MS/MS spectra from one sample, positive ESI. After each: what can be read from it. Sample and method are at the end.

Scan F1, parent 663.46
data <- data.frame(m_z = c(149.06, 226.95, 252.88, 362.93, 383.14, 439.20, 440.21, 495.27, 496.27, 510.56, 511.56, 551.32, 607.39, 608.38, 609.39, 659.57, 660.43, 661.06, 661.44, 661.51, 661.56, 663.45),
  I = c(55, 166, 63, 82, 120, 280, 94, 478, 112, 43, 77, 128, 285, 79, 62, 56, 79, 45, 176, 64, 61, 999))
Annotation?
Ion C42H64O4P+, likely [M+H]+ of C42H63O4P; structure open. Retention time: 654 s.
Structure candidates for C42H63O4P [M+H]+, most likely first: Tris(2,4-di-tert-butylphenyl)phosphate, CC(C)(C)c1ccc(OP(=O)(Oc2ccc(C(C)(C)C)cc2C(C)(C)C)Oc2ccc(C(C)(C)C)cc2C(C)(C)C)c(C(C)(C)C)c1 (0.30) | not listed (0.70)

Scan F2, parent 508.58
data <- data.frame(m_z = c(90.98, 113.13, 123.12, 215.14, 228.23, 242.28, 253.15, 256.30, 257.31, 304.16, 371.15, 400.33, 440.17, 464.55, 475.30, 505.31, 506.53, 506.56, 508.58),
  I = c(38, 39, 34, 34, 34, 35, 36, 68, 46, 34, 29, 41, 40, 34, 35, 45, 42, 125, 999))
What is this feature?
Tentative composition C35H74N+. This scan alone may not settle the call. Retention time: 685 s.

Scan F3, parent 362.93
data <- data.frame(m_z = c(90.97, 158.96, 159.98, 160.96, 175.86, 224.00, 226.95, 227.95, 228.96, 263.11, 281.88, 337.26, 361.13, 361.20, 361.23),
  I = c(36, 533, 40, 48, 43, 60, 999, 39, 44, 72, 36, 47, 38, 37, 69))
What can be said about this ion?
Likely inorganic or metal-containing ion. Retention time: 725 s.

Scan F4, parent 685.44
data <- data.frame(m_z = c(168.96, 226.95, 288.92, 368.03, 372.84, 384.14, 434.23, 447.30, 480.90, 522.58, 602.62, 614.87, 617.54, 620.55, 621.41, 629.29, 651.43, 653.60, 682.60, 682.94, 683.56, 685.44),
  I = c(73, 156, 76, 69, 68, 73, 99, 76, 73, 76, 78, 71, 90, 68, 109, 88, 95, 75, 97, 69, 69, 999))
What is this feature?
Composition C42H63NaO4P+; not identified further. This ion alone may not settle the call. Retention time: 717 s.

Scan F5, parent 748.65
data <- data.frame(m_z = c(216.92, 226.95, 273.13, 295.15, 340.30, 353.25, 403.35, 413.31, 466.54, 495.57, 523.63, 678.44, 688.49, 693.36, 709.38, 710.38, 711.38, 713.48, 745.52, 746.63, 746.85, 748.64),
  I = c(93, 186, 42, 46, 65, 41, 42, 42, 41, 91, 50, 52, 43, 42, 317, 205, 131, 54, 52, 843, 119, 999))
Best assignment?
Tentative composition C46H86NO6+. Retention time: 735 s.

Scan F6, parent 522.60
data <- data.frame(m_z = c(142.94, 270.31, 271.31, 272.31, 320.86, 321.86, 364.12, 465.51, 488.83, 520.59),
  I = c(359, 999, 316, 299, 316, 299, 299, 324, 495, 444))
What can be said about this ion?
Tentative composition C36H76N+. This scan alone may not settle the call. Retention time: 712 s.

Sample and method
Source: Cyanobacteria
Mass spectrometer: maXis
Preparation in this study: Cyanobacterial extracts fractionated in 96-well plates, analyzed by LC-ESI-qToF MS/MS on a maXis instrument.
This injection: method: LC-ESI-qToF MS/MS, maXis
Data set: Cyanobacteria
